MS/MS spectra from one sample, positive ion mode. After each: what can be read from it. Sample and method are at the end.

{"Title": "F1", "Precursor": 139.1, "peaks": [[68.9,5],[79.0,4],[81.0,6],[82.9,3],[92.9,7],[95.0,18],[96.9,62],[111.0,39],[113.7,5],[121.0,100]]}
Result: Tentative composition C7H11N2O+. The call may need more than this one scan. Observed at 17.4 min.

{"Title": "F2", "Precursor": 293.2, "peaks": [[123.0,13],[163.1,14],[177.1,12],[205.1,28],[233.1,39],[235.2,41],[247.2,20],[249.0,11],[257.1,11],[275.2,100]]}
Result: Tentative composition C20H21O2+. The call may need more than this one scan. Observed at 19.1 min.

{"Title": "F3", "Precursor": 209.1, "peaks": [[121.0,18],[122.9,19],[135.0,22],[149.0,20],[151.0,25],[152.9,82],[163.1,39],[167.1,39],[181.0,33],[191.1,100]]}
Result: Tentative composition C16H17+. The call may need more than this one scan. Observed at 21.7 min.

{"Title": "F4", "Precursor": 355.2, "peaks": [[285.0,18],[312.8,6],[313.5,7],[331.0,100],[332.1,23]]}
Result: Tentative composition C15H31O9+. The call may need more than this one scan. Observed at 22.3 min.

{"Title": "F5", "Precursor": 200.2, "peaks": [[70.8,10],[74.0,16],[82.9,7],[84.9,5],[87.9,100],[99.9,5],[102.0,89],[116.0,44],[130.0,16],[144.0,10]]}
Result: Tentative composition C11H22NO2+. The call may need more than this one scan. Observed at 22.7 min.

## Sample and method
Acquired on: LTQ XL
Run type: standard
Project: Analysis of botanicals and botanical supplements by LC-MS/MS-based molecular networking: approaches for annotating plant metabolites and authentication
